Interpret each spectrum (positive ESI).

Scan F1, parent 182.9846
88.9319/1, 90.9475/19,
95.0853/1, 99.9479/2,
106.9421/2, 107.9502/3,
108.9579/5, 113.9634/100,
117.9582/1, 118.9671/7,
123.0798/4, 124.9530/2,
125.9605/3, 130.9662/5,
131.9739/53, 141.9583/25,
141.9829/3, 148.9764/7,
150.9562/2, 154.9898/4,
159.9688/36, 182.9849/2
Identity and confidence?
Reads as inorganic or metal-containing ion. Confidence 0.80. Observed at 6.1 min.

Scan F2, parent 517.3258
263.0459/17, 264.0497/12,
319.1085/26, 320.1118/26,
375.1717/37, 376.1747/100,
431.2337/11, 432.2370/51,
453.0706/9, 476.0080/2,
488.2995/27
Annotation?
Tentative composition C29H45N2O6+. Another ion of the same compound would help confirm this. Confidence 0.54. Observed at 6.1 min.
Assigned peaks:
  488.2995 C28H42NO6+ (CH3N lost)
  432.2370 C24H34NO6+ (C5H11N lost)
  376.1747 C20H26NO6+ (C9H19N lost)
  320.1118 C16H18NO6+ (C13H27N lost)
  264.0497 C12H10NO6+

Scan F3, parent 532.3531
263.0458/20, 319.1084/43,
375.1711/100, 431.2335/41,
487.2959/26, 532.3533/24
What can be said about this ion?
Tentative composition C24H54NO9S+. This scan alone may not settle the call. Observed at 6.1 min.

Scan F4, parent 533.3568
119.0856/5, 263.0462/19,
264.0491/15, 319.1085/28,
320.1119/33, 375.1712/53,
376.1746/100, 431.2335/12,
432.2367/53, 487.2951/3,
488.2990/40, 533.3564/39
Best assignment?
Tentative composition C24H54NO9S+. The selected precursor is its M+1 isotope peak. Observed at 6.1 min.

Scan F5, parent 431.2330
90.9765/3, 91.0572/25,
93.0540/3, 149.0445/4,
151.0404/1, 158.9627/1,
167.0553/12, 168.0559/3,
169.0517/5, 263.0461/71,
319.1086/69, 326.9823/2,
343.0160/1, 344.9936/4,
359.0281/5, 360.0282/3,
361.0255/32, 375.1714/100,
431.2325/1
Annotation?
Tentative composition C25H36O4P+. Confidence 0.51. Observed at 6.1 min.
Candidates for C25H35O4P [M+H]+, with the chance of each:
  CC(C)(C)c1cc(C(C)(C)C)c(OP2(=O)OCc3ccccc3O2)c(C(C)(C)C)c1 (in silico), p=0.06
  CCc1cc2c(c(C(C)(C)C)c1)OP(=O)(O)Oc1c(cc(CC)cc1C(C)(C)C)C2, p=0.06
  COc1cc(C(C)(C)C)c(OP2Oc3ccc(C(C)(C)C)cc3O2)c(C(C)(C)C)c1, p=0.03
  none of these, p=0.85
Assigned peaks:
  431.2325 precursor
  375.1714 C21H28O4P+ (C4H8 lost)
  319.1086 C17H20O4P+ (C8H16 lost)
  263.0461 C13H12O4P+ (C12H24 lost)

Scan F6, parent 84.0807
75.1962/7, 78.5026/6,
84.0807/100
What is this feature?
Tentative composition C5H10N+. This scan alone may not settle the call. Observed at 6.3 min.

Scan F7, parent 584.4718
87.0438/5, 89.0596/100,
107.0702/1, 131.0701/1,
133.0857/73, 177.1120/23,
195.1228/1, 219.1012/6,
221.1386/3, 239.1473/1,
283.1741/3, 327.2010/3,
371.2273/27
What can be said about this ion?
Tentatively CCCCCCCCCCCCCCOCCOCCOCCOCCOCCOCCOCCOCCO or a related isomer (C30H62O9, [M+NH4]+). Confidence 0.60. Observed at 6.3 min.
Candidates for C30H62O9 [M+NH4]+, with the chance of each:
  CCCCCCCCCCCCCCOCCOCCOCCOCCOCCOCCOCCOCCO, p=0.60
  none of these, p=0.40
Assigned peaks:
  371.2273 C16H35O9+
  219.1012 C13H15O3+
  177.1120 C8H17O4+
  133.0857 C6H13O3+
  89.0596 C4H9O2+
  87.0438 C4H7O2+

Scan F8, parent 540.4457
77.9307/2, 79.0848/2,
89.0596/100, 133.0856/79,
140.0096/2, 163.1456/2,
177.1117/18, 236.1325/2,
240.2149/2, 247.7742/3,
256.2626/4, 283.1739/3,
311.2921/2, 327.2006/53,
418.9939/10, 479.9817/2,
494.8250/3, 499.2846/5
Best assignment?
Tentatively CCCCCCCCCCCCCCOCCOCCOCCOCCOCCOCCOCCO or a related isomer (C28H58O8, [M+NH4]+). Confidence 0.59. Observed at 6.3 min.
Candidates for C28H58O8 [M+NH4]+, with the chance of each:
  CCCCCCCCCCCCCCOCCOCCOCCOCCOCCOCCOCCO, p=0.59
  none of these, p=0.41
Assigned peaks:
  327.2006 C14H31O8+
  256.2626 C16H34NO+

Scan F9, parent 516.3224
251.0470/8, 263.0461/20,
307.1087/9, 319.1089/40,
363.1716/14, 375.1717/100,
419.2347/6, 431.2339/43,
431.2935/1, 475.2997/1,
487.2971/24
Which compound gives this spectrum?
Ranked ion formulas (unconfirmed): C30H47NO4P+ (98% of fragment height). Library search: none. Observed at 6.3 min.

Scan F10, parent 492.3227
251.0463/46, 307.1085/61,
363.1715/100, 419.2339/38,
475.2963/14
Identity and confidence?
Tentatively bis(2,4-ditert-butylphenyl) hydrogen phosphate, CC(C)(C)c1ccc(OP(=O)(O)Oc2ccc(C(C)(C)C)cc2C(C)(C)C)c(C(C)(C)C)c1 (C28H43O4P, [M+NH4]+). Confidence 0.64. Observed at 6.4 min.
Candidates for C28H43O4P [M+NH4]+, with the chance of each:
  bis(2,4-ditert-butylphenyl) hydrogen phosphate, CC(C)(C)c1ccc(OP(=O)(O)Oc2ccc(C(C)(C)C)cc2C(C)(C)C)c(C(C)(C)C)c1, p=0.64
  bis(2,6-ditert-butylphenyl) hydrogen phosphate, CC(C)(C)c1cccc(C(C)(C)C)c1OP(=O)(O)Oc1c(C(C)(C)C)cccc1C(C)(C)C, p=0.04
  bis(3,5-ditert-butylphenyl) hydrogen phosphate, CC(C)(C)c1cc(OP(=O)(O)Oc2cc(C(C)(C)C)cc(C(C)(C)C)c2)cc(C(C)(C)C)c1, p=0.03
  none of these, p=0.29
Assigned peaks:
  475.2963 C28H44O4P+ (NH3 lost)
  419.2339 C24H36O4P+ (C4H11N lost)
  363.1715 C20H28O4P+ (C8H19N lost)
  307.1085 C16H20O4P+ (C12H27N lost)
  251.0463 C12H12O4P+

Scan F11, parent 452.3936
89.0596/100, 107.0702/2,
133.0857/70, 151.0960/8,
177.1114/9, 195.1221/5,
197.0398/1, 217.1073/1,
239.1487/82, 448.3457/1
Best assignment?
[M+NH4]+ of C24H50O6; probably CCCCCCCCCCCCCCOCCOCCOCCOCCOCCO or a near isomer. Class: Organooxygen compounds. Confidence 0.75. Observed at 6.4 min.
Candidates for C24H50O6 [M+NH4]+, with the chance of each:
  CCCCCCCCCCCCCCOCCOCCOCCOCCOCCO, p=0.75
  none of these, p=0.25
Assigned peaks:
  239.1487 C10H23O6+
  195.1221 C8H19O5+
  151.0960 C6H15O4+

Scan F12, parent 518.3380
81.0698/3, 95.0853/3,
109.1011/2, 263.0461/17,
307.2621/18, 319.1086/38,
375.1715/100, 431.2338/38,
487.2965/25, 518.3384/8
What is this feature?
Neutral losses: CH5N to 487.2965. Ranked ion formulas (unconfirmed): C30H49NO4P+ (100% of fragment height). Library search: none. Observed at 6.4 min.

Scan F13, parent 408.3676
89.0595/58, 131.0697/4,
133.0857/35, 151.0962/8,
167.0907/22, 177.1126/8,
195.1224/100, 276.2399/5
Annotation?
Tentatively 2-[2-[2-(2-tetradecoxyethoxy)ethoxy]ethoxy]ethanol, CCCCCCCCCCCCCCOCCOCCOCCOCCO or a related isomer (C22H46O5, [M+NH4]+). This scan alone may not settle the call. Confidence 0.54. Observed at 6.4 min.
Candidates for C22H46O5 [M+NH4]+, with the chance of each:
  2-[2-[2-(2-tetradecoxyethoxy)ethoxy]ethoxy]ethanol, CCCCCCCCCCCCCCOCCOCCOCCOCCO, p=0.54
  none of these, p=0.46
Assigned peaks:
  195.1224 C8H19O5+
  167.0907 C6H15O5+
  151.0962 C6H15O4+
  131.0697 C6H11O3+

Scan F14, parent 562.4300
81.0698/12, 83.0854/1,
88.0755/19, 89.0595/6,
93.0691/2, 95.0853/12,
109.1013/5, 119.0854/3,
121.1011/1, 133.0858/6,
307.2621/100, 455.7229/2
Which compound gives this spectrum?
Tentatively CCCCCC=CCC=CCCCCCCCC(=O)OCCOCCOCCOCCOCCOCCO or a related isomer (C30H56O8, [M+NH4]+). Confidence 0.64. Observed at 6.4 min.
Candidates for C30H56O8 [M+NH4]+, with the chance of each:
  CCCCCC=CCC=CCCCCCCCC(=O)OCCOCCOCCOCCOCCOCCO, p=0.64
  none of these, p=0.36
Assigned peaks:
  307.2621 C20H35O2+
  109.1013 C8H13+
  95.0853 C7H11+
  81.0698 C6H9+

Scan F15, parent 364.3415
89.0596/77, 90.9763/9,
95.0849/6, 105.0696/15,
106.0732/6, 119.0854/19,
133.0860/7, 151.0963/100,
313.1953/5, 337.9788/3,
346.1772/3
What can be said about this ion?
Likely formula C20H42O4 ([M+NH4]+, ion C20H46NO4+). Confidence 0.77. Observed at 6.4 min.
Candidates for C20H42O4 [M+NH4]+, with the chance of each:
  2-[2-(2-tetradecoxyethoxy)ethoxy]ethanol, CCCCCCCCCCCCCCOCCOCCOCCO, p=0.51
  2-[2-(2-tetradecan-2-yloxyethoxy)ethoxy]ethanol, CCCCCCCCCCCCC(C)OCCOCCOCCO, p=0.05
  none of these, p=0.44
Assigned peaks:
  151.0963 C6H15O4+
  119.0854 C9H11+
  105.0696 C8H9+
  95.0849 C7H11+

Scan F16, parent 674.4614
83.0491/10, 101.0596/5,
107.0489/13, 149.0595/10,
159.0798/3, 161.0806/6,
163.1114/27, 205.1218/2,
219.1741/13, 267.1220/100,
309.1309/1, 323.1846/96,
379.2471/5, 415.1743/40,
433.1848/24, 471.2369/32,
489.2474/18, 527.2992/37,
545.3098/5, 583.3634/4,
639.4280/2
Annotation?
Likely CC(C)(C)c1cc(CCC(=O)OCC(CO)(CO)COC(=O)CCc2cc(C(C)(C)C)c(O)c(C(C)(C)C)c2)cc(C(C)(C)C)c1O (C39H60O8, [M+NH4]+). Confidence 0.77. Observed at 6.4 min.
Candidates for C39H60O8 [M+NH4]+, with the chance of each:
  CC(C)(C)c1cc(CCC(=O)OCC(CO)(CO)COC(=O)CCc2cc(C(C)(C)C)c(O)c(C(C)(C)C)c2)cc(C(C)(C)C)c1O, p=0.77
  none of these, p=0.23
Assigned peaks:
  545.3098 C31H45O8+ (C8H19N lost)
  489.2474 C27H37O8+ (C12H27N lost)
  433.1848 C23H29O8+
  379.2471 C22H35O5+
  323.1846 C18H27O5+
  267.1220 C14H19O5+
  219.1741 C15H23O+ (*Cc1cc(C(C)(C)C)c(O)c(C(C)(C)C)c1)
  163.1114 C11H15O+
  161.0806 C7H13O4+
  149.0595 C9H9O2+
  107.0489 C7H7O+ hydroxybenzyl
  101.0596 C5H9O2+
  83.0491 C5H7O+

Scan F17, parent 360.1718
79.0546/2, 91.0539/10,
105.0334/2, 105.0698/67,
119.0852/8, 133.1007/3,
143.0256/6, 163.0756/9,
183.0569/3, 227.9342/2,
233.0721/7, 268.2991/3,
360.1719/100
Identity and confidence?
Ranked ion formulas (unconfirmed): C20H27NO3P+ (90% of fragment height); C21H27ClNO2+ (90% of fragment height). The first would be C20H26NO3P as [M+H]+. If C20H27NO3P+: main product ions: 119.0852 C9H11+, 105.0698 C8H9+, 91.0539 C7H7+. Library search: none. Observed at 6.4 min.

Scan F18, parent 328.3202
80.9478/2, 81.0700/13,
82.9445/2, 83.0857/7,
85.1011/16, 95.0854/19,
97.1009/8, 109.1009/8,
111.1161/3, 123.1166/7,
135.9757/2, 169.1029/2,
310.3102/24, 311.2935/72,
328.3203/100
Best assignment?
[M+H]+ of C20H41NO2; probably NAE 18:0, CCCCCCCCCCCCCCCCCC(=O)NCCO or a near isomer. Confidence 0.82. Observed at 6.5 min.
Candidates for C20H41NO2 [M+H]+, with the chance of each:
  NAE 18:0, CCCCCCCCCCCCCCCCCC(=O)NCCO, p=0.82
  none of these, p=0.18
Assigned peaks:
  328.3203 precursor
  311.2935 C20H39O2+ (NH3 lost)
  310.3102 C20H40NO+ (H2O lost)
  123.1166 C9H15+
  111.1161 C8H15+
  109.1009 C8H13+
  97.1009 C7H13+
  95.0854 C7H11+
  85.1011 C6H13+
  83.0857 C6H11+
  81.0700 C6H9+

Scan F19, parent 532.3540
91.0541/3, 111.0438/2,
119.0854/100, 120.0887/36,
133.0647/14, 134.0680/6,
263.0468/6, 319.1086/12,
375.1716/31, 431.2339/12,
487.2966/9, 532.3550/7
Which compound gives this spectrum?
Tentative composition C31H48NO6+. The selected precursor is its M+2 isotope peak. Confidence 0.54. Observed at 6.6 min.

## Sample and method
Source: Homo sapiens
Instrument: Q Exactive
Extract: methanol-water (1:1)
Material: tooth powder
Clinical group: no disease reported
Method: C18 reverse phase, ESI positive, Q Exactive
Study: phase2 1000 teeth
Repository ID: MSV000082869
